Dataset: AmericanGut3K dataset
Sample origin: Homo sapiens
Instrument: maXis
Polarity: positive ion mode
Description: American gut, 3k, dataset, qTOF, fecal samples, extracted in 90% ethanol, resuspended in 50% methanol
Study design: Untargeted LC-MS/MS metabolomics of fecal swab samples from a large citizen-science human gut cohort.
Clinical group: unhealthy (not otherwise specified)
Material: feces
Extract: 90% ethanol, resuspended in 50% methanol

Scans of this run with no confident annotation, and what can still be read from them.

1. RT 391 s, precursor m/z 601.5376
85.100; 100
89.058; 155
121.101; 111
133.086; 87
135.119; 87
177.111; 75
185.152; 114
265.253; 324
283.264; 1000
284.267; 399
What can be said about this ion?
Composition C36H73O6+; not identified further. A better scan would help confirm this.
Fragment ions: 121.101 C9H13+; 185.152 C11H21O2+; 265.253 C18H33O+; 283.264 C18H35O2+

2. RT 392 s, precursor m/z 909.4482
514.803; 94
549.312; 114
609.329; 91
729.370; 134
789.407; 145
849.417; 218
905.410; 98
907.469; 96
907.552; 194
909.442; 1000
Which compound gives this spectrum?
Best ion formula, uncertain: C44H70NaO18+. A better scan would help confirm this.

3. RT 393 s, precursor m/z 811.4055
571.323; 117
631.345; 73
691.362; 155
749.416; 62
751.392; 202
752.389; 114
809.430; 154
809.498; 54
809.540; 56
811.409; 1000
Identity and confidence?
Best ion formula, uncertain: C39H64NaO16+. A better scan would help confirm this.
Fragment ions: 571.323 C31H48NaO8+; 631.345 C33H52NaO10+; 691.362 C35H56NaO12+; 751.392 C39H59O14+ loss of H5NaO2; 811.409 C39H64NaO16+ precursor

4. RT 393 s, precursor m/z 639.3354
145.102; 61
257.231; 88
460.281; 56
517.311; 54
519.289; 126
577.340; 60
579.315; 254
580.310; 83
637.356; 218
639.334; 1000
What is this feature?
Best ion formula, uncertain: C31H52NaO12+.

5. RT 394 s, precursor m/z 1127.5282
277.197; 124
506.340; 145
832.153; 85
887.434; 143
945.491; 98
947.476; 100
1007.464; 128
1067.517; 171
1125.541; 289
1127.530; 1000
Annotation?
No formula scored well. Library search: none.

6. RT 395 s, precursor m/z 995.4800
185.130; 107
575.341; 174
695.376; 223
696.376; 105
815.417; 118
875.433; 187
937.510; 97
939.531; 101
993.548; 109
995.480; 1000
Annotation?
Best ion formula, uncertain: C48H76NaO20+.
Fragment ions: 695.376 C38H56NaO10+; 815.417 C42H64NaO14+; 875.433 C44H68NaO16+; 995.480 C48H76NaO20+ precursor

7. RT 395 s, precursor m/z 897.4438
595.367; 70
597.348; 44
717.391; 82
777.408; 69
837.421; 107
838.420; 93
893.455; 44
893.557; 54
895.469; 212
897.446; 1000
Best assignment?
Best ion formula, uncertain: C43H70NaO18+. A better scan would help confirm this.
Fragment ions: 777.408 C41H61O14+; 837.421 C41H66NaO16+ loss of C2H4O2; 897.446 C43H70NaO18+ precursor

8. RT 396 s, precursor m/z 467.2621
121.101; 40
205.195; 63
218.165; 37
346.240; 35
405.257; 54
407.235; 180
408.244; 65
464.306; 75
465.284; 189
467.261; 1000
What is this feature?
Best ion formula, uncertain: C23H40NaO8+.
